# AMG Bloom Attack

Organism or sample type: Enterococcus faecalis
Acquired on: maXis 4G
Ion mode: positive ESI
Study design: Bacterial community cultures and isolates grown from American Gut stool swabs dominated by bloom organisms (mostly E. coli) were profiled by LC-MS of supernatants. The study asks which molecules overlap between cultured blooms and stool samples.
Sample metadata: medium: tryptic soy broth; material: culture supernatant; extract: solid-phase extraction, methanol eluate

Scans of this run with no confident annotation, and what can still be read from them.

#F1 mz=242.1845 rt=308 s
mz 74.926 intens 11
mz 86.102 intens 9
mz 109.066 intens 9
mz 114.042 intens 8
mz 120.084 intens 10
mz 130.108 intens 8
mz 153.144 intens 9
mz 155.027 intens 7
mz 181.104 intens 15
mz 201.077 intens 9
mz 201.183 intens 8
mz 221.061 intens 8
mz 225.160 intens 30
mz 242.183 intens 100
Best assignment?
Best ion formula, uncertain: C12H24N3O2+. This scan alone may not settle the call.

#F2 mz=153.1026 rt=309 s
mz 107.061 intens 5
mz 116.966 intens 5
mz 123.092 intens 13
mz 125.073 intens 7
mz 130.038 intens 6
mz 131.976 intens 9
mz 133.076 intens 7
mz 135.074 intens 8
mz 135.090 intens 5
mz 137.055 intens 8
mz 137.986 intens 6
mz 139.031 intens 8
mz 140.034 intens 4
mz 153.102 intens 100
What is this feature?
Best ion formula, uncertain: C8H13N2O+.

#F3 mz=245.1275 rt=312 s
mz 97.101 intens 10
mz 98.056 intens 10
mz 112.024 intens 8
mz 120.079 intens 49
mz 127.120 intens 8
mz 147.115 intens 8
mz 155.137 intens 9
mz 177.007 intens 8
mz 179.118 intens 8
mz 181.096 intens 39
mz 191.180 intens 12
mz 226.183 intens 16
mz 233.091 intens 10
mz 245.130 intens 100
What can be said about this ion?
The ion is C14H17N2O2+. This scan alone may not settle the call.

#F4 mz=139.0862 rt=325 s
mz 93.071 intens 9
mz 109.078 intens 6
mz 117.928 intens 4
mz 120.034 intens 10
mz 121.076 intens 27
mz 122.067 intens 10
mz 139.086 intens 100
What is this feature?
Ion C7H11N2O+, likely [M+H]+ of C7H10N2O; structure open.

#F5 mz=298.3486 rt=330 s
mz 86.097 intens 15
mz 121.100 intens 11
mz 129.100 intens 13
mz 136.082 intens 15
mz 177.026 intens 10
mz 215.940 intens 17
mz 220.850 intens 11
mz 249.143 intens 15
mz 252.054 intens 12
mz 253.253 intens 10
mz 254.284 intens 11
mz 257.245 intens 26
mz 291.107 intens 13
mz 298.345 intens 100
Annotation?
Best ion formula, uncertain: C20H44N+. This scan alone may not settle the call.

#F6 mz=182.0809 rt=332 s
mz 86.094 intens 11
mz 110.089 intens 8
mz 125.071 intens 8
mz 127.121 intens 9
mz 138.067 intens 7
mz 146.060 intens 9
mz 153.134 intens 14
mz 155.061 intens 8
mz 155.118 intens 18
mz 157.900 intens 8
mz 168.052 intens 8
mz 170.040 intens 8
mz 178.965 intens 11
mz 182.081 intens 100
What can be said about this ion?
Best ion formula, uncertain: C9H12NO3+. This scan alone may not settle the call.

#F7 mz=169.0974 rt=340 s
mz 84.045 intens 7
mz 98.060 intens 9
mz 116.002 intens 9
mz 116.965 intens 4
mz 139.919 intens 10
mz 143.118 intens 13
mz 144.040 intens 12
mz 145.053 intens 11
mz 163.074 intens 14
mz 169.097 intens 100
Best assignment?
Best ion formula, uncertain: C8H13N2O2+. This scan alone may not settle the call.

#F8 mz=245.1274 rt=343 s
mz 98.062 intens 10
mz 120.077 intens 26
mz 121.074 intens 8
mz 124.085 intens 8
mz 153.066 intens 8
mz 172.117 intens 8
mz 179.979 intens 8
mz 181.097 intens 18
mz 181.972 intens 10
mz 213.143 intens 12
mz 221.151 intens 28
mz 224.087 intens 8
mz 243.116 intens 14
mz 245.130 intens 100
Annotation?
The ion is C14H17N2O2+. This scan alone may not settle the call.

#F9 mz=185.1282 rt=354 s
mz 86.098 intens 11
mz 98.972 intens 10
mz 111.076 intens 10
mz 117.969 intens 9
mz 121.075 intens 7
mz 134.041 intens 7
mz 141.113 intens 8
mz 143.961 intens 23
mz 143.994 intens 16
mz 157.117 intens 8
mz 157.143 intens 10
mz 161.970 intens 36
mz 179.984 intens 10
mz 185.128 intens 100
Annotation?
Best ion formula, uncertain: C9H17N2O2+. This scan alone may not settle the call.

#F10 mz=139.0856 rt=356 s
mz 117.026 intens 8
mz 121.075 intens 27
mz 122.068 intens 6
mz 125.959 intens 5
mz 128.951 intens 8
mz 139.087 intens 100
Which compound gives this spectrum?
Ion C7H11N2O+, likely [M+H]+ of C7H10N2O; structure open. This scan alone may not settle the call.
Peak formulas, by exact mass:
  139.087 precursor
  121.075 C7H9N2+ (loss of H2O)

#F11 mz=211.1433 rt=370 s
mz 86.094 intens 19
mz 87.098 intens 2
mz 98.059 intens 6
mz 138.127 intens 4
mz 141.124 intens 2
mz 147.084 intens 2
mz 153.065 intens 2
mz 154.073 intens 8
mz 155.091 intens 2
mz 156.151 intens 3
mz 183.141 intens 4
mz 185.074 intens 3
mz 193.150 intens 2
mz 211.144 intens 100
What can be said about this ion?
The ion is C11H19N2O2+. This scan alone may not settle the call.

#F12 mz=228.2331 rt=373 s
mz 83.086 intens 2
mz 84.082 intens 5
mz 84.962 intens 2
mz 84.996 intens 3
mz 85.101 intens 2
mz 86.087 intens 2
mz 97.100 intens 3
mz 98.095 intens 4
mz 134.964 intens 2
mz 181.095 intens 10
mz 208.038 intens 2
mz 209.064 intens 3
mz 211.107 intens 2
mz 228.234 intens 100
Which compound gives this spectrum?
Best ion formula, uncertain: C14H30NO+. This scan alone may not settle the call.

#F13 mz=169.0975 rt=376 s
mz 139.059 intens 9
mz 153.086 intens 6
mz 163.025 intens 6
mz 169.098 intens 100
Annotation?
Best ion formula, uncertain: C8H13N2O2+.

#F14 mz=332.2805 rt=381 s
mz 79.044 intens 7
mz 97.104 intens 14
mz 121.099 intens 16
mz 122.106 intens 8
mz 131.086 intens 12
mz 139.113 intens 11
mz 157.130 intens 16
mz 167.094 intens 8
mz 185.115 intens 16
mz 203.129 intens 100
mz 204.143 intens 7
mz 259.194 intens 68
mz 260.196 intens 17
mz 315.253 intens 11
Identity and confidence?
Tentatively Dibutyl sebacate, CCCCOC(=O)CCCCCCCCC(=O)OCCCC (C18H34O4, [M+NH4]+).

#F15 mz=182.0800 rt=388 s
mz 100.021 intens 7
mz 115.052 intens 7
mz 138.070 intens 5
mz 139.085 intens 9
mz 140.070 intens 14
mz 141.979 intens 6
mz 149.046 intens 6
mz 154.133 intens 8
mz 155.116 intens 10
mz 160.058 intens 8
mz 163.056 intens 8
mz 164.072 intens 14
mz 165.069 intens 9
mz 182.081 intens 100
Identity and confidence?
Best ion formula, uncertain: C9H12NO3+. This scan alone may not settle the call.

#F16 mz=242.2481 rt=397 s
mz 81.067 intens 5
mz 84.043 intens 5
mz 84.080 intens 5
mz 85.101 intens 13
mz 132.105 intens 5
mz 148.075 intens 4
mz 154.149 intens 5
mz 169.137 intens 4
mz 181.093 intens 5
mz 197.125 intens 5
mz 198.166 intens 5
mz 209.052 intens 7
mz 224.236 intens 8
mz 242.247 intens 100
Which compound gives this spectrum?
Best ion formula, uncertain: C15H32NO+.

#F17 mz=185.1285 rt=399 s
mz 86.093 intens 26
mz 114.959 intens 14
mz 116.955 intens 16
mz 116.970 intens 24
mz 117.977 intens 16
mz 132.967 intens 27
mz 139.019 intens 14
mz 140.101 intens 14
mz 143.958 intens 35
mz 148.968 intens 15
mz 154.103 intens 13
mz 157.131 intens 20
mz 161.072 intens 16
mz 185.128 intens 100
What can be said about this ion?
Best ion formula, uncertain: C9H17N2O2+. This scan alone may not settle the call. Much of the strong signal is not assigned to this ion.

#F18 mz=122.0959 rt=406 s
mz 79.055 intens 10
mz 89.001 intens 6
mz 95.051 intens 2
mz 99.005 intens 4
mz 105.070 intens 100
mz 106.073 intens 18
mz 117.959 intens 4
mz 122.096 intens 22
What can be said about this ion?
The ion is C8H12N+. Class: Benzene and substituted derivatives. This scan alone may not settle the call.
Peak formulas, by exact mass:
  122.096 precursor
  105.070 C8H9+ (loss of NH3)
  79.055 C6H7+ (loss of C2H5N)

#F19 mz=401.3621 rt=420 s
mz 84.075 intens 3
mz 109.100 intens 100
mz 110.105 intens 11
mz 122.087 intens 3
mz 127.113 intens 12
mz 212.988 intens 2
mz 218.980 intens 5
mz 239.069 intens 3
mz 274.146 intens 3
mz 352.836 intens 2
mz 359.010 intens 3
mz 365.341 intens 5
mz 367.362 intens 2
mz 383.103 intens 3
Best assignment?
Best ion formula, uncertain: C24H49O4+. Another ion of the same compound would help confirm this.
Peak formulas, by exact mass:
  365.341 C24H45O2+ (loss of 2 H2O)
  127.113 C8H15O+
  109.100 C8H13+

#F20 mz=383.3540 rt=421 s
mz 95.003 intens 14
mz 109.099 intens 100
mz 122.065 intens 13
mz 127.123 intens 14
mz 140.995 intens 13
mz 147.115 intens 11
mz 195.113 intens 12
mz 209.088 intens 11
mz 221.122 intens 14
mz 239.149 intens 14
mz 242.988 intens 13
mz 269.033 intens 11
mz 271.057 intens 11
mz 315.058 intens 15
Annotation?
The ion is C24H47O3+. This scan alone may not settle the call. Much of the strong signal is not assigned to this ion.

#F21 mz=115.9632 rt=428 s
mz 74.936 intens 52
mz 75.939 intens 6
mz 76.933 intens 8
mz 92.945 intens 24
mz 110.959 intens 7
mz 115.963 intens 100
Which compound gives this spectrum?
Likely inorganic or metal-containing ion.

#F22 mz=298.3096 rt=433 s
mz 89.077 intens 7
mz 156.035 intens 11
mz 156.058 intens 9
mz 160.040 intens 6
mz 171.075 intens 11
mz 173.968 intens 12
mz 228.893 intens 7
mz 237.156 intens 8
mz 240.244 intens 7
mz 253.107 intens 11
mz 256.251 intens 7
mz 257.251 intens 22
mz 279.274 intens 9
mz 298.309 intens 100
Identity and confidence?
Best ion formula, uncertain: C19H40NO+. This scan alone may not settle the call.

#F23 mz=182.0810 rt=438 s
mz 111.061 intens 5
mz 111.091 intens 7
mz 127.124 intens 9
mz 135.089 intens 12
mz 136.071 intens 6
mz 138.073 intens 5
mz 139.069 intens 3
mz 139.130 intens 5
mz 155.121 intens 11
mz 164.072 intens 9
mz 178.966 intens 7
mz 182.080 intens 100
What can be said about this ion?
Best ion formula, uncertain: C9H12NO3+. This scan alone may not settle the call.

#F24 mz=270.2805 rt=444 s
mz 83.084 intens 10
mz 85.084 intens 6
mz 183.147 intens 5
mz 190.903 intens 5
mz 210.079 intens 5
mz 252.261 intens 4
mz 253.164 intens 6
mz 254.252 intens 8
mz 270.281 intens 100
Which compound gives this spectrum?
Best ion formula, uncertain: C17H36NO+. This scan alone may not settle the call.

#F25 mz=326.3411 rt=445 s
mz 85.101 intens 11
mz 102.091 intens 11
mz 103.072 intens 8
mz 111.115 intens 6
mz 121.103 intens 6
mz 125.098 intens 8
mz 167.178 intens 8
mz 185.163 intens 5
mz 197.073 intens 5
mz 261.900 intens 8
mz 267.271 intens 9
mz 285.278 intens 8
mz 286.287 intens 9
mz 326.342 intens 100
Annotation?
Best ion formula, uncertain: C21H44NO+.

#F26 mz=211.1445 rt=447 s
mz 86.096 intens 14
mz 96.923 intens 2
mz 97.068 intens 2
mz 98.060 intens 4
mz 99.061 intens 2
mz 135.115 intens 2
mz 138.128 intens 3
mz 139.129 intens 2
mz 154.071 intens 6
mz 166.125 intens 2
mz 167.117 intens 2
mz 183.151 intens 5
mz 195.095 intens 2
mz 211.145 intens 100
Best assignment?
The ion is C11H19N2O2+.

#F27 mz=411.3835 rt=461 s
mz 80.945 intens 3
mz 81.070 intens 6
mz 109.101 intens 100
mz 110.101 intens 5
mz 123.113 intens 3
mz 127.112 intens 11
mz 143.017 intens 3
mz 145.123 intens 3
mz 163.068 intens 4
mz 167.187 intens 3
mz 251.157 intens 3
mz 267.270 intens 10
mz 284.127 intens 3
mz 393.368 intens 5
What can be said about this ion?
Ion C26H51O3+, likely [M+H]+ of C26H50O3; structure open. This scan alone may not settle the call.
Peak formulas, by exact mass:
  393.368 C26H49O2+ (loss of H2O)
  267.270 C18H35O+
  127.112 C8H15O+
  109.101 C8H13+
  81.070 C6H9+
Candidates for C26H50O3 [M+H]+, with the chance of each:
  4-(oxolan-2-yl)butan-2-yl octadecanoate, CCCCCCCCCCCCCCCCCC(=O)OC(C)CCC1CCCO1 24%
  octyl (Z,12R)-12-hydroxyoctadec-9-enoate, CCCCCCCCOC(=O)CCCCCCCC=CCC(O)CCCCCC 9%
  none of these 67%

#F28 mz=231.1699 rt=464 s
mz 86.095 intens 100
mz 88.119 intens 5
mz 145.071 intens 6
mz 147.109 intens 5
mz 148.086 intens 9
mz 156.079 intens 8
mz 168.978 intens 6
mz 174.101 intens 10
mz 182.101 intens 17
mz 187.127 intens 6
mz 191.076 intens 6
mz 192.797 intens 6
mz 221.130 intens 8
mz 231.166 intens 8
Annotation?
Likely ValylIsoleucine, CCC(C)C(NC(=O)C(N)C(C)C)C(=O)O or a close isomer (C11H22N2O3, [M+H]+). This scan alone may not settle the call.
Peak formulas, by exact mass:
  86.095 C5H12N+

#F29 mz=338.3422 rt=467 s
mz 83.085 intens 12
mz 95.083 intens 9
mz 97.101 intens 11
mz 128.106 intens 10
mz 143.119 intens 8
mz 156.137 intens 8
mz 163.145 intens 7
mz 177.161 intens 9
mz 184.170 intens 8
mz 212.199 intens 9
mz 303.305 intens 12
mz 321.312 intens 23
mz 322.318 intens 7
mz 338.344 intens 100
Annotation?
A weak lead: FA 22:1 amide, C22H43NO, [M+H]+.
Peak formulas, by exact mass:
  338.344 precursor
  321.312 C22H41O+ (loss of NH3)
  303.305 C22H39+ (loss of H2O + NH3)
  212.199 C13H26NO+
  184.170 C11H22NO+
  156.137 C9H18NO+
  128.106 C7H14NO+
  97.101 C7H13+
  83.085 C6H11+
